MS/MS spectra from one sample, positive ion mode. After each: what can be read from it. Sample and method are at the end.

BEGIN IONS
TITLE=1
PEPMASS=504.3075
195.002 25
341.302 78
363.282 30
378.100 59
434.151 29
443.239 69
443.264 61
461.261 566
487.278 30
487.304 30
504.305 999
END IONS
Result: Tentative composition C25H47NO7P+. This spectrum alone may not be enough to confirm it. Retention time: 2.5 min.

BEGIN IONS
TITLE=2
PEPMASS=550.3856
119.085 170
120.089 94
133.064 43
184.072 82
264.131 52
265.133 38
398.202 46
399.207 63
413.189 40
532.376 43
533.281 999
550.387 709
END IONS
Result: Composition C28H57NO7P+; not identified further. Some main peaks are unassigned, so the spectrum may be mixed. Retention time: 2.5 min.

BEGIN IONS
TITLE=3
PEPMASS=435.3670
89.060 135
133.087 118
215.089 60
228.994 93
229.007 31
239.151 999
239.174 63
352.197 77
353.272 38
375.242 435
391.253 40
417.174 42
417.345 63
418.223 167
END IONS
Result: Tentative composition C24H51O6+. A better scan would help confirm this. Retention time: 2.5 min.

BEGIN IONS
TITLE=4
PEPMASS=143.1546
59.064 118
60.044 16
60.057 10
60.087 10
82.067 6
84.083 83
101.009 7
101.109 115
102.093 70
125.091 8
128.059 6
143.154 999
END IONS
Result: Tentative composition C8H19N2+. This spectrum alone may not be enough to confirm it. Retention time: 2.4 min.

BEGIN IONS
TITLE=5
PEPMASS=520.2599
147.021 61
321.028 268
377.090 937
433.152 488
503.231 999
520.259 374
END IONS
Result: Precursor loses NH3 to 503.231. Tentative formulas, best first: C28H39KN3O4+ (94% of fragment height). The first would be C28H39N3O4 as [M+K]+. Assuming C28H39KN3O4+: fragments: 503.231 C28H36KN2O4+, 433.152 C23H26KN2O4+, 377.090 C19H18KN2O4+, 321.028 C15H10KN2O4+, 147.021 C7H8KO+. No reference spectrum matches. Retention time: 2.4 min.

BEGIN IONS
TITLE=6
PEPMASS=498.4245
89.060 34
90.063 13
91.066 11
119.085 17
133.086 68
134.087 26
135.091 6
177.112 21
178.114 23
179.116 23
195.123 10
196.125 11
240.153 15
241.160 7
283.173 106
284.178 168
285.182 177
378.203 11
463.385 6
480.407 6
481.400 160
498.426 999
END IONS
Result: Precursor loses NH3 to 481.400. Fragments with one fitting formula: 119.085 C9H11+, 89.060 C4H9O2+. Possible markers: 89.060 (polyethylene glycol unit). Formula: undetermined. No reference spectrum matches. Retention time: 2.5 min.

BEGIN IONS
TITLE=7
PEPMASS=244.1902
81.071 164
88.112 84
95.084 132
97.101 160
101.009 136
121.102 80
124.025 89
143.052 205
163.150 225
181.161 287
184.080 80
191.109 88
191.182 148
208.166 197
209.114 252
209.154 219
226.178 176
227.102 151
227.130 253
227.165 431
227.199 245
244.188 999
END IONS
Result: Precursor loses H2O + NH3 to 209.154. Fragments with one fitting formula: 97.101 C7H13+, 88.112 C5H14N+. Formula: undetermined. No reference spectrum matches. Retention time: 2.4 min.

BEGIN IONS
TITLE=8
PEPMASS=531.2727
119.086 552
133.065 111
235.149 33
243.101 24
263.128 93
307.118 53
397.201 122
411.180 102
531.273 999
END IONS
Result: Tentative composition C33H39O6+. This ion alone may not settle the call. Retention time: 2.5 min.
Peak assignments: m/z 119.086 C9H11+; m/z 133.065 C9H9O+; m/z 235.149 C18H19+; m/z 243.101 C15H15O3+; m/z 263.128 C15H19O4+; m/z 307.118 C16H19O6+; m/z 397.201 C24H29O5+; m/z 411.180 C24H27O6+; m/z 531.273 precursor

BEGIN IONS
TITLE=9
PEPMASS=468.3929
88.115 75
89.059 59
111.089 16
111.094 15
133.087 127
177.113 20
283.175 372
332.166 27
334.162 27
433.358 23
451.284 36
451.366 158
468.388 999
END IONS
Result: Precursor loses NH3 to 451.366. Fragments with one fitting formula: 133.087 C6H13O3+, 89.059 C4H9O2+. Possible markers: 133.087 (polyethylene glycol unit), 89.059 (polyethylene glycol unit). Formula: undetermined. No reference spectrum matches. Retention time: 2.4 min.

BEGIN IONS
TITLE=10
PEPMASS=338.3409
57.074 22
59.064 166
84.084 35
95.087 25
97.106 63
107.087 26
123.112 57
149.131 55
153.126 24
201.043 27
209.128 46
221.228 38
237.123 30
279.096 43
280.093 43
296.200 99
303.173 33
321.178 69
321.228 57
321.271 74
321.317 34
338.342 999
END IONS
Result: Tentative composition C22H44NO+. Retention time: 2.4 min.

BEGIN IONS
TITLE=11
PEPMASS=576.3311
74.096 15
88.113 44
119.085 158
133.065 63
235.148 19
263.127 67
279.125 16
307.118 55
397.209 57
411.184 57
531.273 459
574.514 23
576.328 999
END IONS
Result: Precursor loses C2H7N to 531.273. Fragments with one fitting formula: 119.085 C9H11+. Formula: undetermined. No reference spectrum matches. Retention time: 2.4 min.

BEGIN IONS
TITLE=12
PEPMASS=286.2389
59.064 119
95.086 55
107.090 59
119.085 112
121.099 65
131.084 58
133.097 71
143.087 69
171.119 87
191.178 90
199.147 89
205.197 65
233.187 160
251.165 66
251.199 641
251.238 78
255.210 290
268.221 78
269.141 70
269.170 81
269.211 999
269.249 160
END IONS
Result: Precursor loses NH3 to 269.211. Tentative formulas, best first: C16H32NO3+ (29% of fragment height). The first would be C16H31NO3 as [M+H]+. Assuming C16H32NO3+: peaks explained: 269.211 C16H29O3+, 251.199 C16H27O2+, 119.085 C9H11+, 95.086 C7H11+. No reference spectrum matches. Retention time: 2.4 min.

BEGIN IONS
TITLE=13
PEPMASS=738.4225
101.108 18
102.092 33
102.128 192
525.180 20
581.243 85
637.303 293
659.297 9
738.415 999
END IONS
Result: Fragments with one fitting formula: 102.128 C6H16N+, 102.092 C5H12NO+, 101.108 C5H13N2+. Formula: undetermined. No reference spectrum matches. Retention time: 2.5 min.

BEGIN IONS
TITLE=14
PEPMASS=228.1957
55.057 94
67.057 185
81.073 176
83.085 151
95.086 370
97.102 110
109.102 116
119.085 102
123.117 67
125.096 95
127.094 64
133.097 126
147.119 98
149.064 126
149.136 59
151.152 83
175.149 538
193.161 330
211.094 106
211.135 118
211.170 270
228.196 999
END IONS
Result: Composition C13H26NO2+; not identified further. Retention time: 2.4 min.

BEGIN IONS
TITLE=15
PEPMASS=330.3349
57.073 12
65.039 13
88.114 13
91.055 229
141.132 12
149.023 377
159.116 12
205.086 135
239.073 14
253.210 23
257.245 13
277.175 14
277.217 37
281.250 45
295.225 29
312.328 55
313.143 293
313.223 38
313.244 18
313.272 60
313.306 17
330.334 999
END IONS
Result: Tentative composition C20H44NO2+. Retention time: 2.4 min.

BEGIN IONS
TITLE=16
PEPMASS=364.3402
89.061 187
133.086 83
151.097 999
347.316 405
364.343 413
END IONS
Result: [M+NH4]+ of C20H42O4; a weak lead is 2-[2-(2-tetradecoxyethoxy)ethoxy]ethanol, CCCCCCCCCCCCCCOCCOCCOCCO or something close to it. Class: Organooxygen compounds. Retention time: 2.6 min.
Peak assignments: m/z 151.097 C6H15O4+; m/z 347.316 C20H43O4+; m/z 364.343 precursor
Candidates for C20H42O4 [M+NH4]+, with the chance of each: 0.58 2-[2-(2-tetradecoxyethoxy)ethoxy]ethanol, CCCCCCCCCCCCCCOCCOCCOCCO; 0.42 other

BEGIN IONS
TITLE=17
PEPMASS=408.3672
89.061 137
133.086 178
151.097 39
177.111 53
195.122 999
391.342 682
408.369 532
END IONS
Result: [M+NH4]+ of C22H46O5; a weak lead is 2-[2-[2-(2-tetradecoxyethoxy)ethoxy]ethoxy]ethanol, CCCCCCCCCCCCCCOCCOCCOCCOCCO or something close to it. Class: Organooxygen compounds. Retention time: 2.5 min.
Peak assignments: m/z 195.122 C8H19O5+; m/z 391.342 C22H47O5+; m/z 408.369 precursor
Candidates for C22H46O5 [M+NH4]+, with the chance of each: 0.51 2-[2-[2-(2-tetradecoxyethoxy)ethoxy]ethoxy]ethanol, CCCCCCCCCCCCCCOCCOCCOCCOCCO; 0.49 other

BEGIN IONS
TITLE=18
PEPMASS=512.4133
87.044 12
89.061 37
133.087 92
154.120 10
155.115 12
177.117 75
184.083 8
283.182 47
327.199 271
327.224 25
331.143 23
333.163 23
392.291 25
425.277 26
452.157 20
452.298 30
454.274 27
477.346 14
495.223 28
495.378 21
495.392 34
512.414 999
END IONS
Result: Tentative composition C26H58NO8+. This spectrum alone may not be enough to confirm it. Retention time: 2.4 min.

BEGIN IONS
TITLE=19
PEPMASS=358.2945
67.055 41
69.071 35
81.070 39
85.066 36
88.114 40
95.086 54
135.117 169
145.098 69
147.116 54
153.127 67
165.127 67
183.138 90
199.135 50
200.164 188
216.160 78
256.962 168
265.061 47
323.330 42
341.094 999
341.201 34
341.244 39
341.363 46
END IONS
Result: Fragments with one fitting formula: 135.117 C10H15+, 95.086 C7H11+. Formula: undetermined. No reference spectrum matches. Retention time: 2.4 min.

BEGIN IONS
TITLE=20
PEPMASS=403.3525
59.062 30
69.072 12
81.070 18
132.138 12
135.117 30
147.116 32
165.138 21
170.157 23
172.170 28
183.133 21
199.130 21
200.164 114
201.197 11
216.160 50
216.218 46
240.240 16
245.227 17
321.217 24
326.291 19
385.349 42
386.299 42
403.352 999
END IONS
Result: Fragments with one fitting formula: 165.138 C10H17N2+, 135.117 C10H15+, 132.138 C7H18NO+, 81.070 C6H9+. Formula: undetermined. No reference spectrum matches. Retention time: 2.4 min.

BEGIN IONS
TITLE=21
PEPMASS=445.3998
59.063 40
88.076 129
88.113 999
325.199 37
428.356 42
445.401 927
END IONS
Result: Tentative formulas, best first: C25H53N2O4+ (60% of fragment height). Assuming C25H53N2O4+: peaks explained: 88.113 C5H14N+, 88.076 C4H10NO+. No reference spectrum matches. Retention time: 2.4 min.

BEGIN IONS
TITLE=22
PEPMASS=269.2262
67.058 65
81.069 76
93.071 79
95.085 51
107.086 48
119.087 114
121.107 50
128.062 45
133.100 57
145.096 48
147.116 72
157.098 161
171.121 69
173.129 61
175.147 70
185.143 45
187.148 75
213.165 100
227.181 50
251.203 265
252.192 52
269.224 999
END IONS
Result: Tentative composition C20H29+. Retention time: 2.4 min.

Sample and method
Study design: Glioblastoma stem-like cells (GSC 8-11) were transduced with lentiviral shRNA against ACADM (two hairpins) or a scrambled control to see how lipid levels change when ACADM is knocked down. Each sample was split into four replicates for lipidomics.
This injection: run type: pooled QC
Title: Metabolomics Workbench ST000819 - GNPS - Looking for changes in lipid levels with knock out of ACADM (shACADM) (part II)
